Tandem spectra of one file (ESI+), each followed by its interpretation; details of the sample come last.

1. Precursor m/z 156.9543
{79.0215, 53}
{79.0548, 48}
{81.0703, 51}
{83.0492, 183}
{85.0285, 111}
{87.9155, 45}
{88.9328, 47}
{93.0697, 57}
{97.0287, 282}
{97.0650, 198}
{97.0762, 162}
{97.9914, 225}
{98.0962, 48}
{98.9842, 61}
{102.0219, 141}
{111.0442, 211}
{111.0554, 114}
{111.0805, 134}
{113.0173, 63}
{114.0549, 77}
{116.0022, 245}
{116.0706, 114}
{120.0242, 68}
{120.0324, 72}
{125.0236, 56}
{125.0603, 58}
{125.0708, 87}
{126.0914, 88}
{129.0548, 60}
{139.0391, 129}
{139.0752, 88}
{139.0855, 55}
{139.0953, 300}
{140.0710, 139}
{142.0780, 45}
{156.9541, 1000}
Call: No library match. No formula scored well. Eluted at 41 s.

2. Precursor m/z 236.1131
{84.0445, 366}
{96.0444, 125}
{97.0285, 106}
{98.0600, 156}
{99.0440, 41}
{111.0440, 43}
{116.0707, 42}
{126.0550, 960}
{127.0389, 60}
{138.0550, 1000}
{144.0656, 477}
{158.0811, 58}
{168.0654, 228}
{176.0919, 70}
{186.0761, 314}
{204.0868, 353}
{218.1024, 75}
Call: Fragment formulas: 204.0868 C8H14NO5+, 186.0761 C8H12NO4+, 144.0656 C6H10NO3+, 138.0550 C7H8NO2+, 126.0550 C6H8NO2+, 84.0445 C4H6NO+. [M+H]+ of C9H17NO6; probably Methyl 2-acetamido-2-deoxy-glucopyranoside, COC1OC(CO)C(O)C(O)C1NC(C)=O or a near isomer. Likely class: Organooxygen compounds. Estimated probability 0.78. Eluted at 53 s.

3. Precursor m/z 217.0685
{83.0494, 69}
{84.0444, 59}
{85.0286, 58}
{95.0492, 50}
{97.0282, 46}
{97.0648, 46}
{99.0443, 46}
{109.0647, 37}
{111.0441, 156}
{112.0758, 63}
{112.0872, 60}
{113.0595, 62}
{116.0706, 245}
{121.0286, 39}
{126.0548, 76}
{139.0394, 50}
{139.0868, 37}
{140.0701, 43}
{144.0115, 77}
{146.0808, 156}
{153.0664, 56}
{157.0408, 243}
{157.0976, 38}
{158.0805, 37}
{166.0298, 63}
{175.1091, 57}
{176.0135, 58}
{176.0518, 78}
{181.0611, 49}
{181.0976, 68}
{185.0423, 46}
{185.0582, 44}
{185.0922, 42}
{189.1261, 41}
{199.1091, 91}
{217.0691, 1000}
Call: Best ion formula, uncertain: C7H14NaO6+. This scan alone may not settle the call. Eluted at 53 s.

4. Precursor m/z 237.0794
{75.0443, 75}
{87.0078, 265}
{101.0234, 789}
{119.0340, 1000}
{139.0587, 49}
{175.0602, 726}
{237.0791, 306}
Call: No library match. Candidate ion formulas, none certain: C9H17O5S+ (score 0.81, explains 82%). The first would be C9H16O5S as [M+H]+. Assuming C9H17O5S+: main product ions: 175.0602 C7H11O5+, 139.0587 C8H11S+, 119.0340 C4H7O4+, 101.0234 C4H5O3+, 87.0078 C3H3O3+, 75.0443 C3H7O2+. Eluted at 55 s.

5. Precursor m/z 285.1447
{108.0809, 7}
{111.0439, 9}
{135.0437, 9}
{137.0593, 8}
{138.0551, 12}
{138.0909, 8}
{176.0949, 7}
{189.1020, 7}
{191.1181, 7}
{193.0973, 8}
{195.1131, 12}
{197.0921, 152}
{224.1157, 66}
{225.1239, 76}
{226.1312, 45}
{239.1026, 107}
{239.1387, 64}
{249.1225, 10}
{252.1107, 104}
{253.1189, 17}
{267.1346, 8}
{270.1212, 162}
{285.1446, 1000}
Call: Assigned ions: 239.1387 C12H19N2O3+, 239.1026 C11H15N2O4+, 225.1239 C11H17N2O3+, 197.0921 C9H13N2O3+. Likely Palythene, CC=CNC1=C(OC)C(=NCC(=O)O)CC(O)(CO)C1 (C13H20N2O5, [M+H]+). Likely class: Carboxylic acids and derivatives. Estimated probability 0.76. Eluted at 55 s.
Structure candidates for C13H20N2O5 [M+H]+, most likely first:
- Palythene, CC=CNC1=C(OC)C(=NCC(=O)O)CC(O)(CO)C1: 0.76
- none of these: 0.24

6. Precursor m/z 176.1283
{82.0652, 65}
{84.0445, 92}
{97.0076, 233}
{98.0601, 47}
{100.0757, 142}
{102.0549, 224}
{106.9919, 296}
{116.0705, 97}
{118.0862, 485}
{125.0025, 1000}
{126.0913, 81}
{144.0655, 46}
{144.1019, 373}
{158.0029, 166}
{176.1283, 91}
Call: Composition C8H18NO3+; not identified further. This scan alone may not settle the call. Some main peaks are unassigned, so the spectrum may be mixed. Eluted at 56 s.

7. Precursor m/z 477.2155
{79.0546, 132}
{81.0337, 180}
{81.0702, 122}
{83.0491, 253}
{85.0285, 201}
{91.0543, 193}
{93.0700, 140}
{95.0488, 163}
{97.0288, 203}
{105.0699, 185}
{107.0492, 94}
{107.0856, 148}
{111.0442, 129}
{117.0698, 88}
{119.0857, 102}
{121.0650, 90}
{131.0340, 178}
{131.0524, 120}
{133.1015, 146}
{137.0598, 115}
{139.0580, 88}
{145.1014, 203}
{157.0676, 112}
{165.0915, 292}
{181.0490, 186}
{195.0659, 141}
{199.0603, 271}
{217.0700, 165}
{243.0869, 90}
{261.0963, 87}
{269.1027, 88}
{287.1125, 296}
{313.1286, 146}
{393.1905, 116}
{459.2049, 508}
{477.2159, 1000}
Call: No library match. Candidate ion formulas, none certain: C22H39O7P2+ (score 0.46, explains 100%); C22H37O9S+ (score 0.12, explains 100%). Neutral losses: H2O to 459.2049. By mass alone: 165.0915 C10H13O2+, 145.1014 C11H13+, 105.0699 C8H9+, 97.0288 C5H5O2+, 91.0543 C7H7+, 85.0285 C4H5O2+, 83.0491 C5H7O+, 81.0337 C5H5O+. Eluted at 58 s.

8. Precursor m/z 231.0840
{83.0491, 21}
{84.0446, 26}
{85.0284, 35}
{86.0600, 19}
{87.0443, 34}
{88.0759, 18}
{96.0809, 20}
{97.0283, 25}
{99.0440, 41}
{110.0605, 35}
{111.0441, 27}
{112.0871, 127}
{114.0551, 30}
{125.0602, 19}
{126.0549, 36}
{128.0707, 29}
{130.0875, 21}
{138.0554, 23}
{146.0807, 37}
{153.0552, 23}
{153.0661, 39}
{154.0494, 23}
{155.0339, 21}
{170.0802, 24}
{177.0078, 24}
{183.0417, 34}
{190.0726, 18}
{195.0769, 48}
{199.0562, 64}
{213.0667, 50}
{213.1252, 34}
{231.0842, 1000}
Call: Composition C8H16NaO6+; not identified further. This scan alone may not settle the call. Eluted at 60 s.

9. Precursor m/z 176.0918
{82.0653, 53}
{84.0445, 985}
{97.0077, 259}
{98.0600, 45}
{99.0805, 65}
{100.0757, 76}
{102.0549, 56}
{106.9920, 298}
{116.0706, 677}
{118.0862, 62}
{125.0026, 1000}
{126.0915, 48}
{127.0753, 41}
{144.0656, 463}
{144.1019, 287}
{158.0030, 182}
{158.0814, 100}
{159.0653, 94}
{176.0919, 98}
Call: Assigned ions: 116.0706 C5H10NO2+, 84.0445 C4H6NO+. Likely formula C7H13NO4 ([M+H]+, ion C7H14NO4+). Likely class: Carboxylic acids and derivatives. Estimated probability 0.94. Eluted at 61 s.
Structure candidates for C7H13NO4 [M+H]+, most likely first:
- dimethyl 2-aminopentanedioate, COC(=O)CCC(N)C(=O)OC: 0.43
- Poly(gamma-ethyl L-glutamate), CCOC(=O)CCC(N)C(=O)O: 0.04
- none of these: 0.53

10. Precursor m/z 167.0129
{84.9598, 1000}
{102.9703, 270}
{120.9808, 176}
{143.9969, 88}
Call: Likely inorganic or metal-containing ion. Estimated probability 0.80. Eluted at 61 s.

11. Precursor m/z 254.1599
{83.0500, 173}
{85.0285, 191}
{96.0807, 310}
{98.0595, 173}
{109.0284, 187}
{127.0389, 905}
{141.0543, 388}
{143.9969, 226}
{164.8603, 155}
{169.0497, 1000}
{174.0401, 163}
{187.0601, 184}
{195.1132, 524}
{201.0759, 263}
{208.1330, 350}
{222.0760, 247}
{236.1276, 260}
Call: Best ion formula, uncertain: C10H24NO6+. This ion alone may not settle the call. Eluted at 63 s.

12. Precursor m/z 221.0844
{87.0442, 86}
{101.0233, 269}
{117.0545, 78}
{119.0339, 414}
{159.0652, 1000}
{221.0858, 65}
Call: Peaks explained: 159.0652 C7H11O4+, 119.0339 C4H7O4+, 117.0545 C5H9O3+, 101.0233 C4H5O3+, 87.0442 C4H7O2+. Likely formula C9H17O4S ([M]+, ion C9H17O4S+). Estimated probability 0.80. Eluted at 66 s.
Structure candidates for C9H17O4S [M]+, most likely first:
- COC(=O)CC(=O)OCCC[S+](C)C (in silico): 0.12
- none of these: 0.88

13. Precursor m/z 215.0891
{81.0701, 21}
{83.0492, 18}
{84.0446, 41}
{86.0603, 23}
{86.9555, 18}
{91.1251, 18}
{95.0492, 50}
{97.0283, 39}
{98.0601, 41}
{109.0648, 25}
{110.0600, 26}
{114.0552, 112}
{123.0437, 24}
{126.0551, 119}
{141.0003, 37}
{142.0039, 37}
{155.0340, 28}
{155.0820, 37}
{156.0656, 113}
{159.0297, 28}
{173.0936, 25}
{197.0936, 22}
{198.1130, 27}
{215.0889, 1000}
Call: Best ion formula, uncertain: C8H16NaO5+. This scan alone may not settle the call. Eluted at 66 s.

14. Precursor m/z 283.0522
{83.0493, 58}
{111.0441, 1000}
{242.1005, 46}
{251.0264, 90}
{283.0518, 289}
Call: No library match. Candidate ion formulas, none certain: C17H12ClO2+ (score 0.64, explains 75%); C16H12O3P+ (score 0.26, explains 75%). Assuming C17H12ClO2+: peaks explained: 251.0264 C16H8ClO+, 111.0441 C6H7O2+, 83.0493 C5H7O+. Eluted at 67 s.

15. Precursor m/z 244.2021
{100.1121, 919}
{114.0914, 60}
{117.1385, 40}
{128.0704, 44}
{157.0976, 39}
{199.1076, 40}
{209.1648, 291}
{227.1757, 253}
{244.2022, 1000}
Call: Assigned ions: 227.1757 C12H23N2O2+, 209.1648 C12H21N2O+, 100.1121 C6H14N+. Tentatively N'-(6-aminohexyl)hexanediamide, NCCCCCCNC(=O)CCCCC(N)=O (C12H25N3O2, [M+H]+). Estimated probability 0.51. Eluted at 68 s.
Structure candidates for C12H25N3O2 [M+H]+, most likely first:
- N'-(6-aminohexyl)hexanediamide, NCCCCCCNC(=O)CCCCC(N)=O: 0.51
- none of these: 0.49

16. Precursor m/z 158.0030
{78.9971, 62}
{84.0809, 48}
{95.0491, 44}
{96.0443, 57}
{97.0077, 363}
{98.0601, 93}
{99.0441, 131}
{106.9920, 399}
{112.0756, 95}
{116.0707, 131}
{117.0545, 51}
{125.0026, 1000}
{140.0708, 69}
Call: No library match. No formula scored well. Eluted at 69 s.

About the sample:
Source given for the study: environmental samples
Mass spectrometer: Q Exactive
Study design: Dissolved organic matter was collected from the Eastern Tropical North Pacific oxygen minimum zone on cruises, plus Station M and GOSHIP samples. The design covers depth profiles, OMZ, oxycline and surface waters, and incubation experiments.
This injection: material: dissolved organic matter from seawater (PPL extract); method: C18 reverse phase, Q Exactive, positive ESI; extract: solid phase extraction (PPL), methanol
Data set: Lab ETNP 2017 and 2018
MassIVE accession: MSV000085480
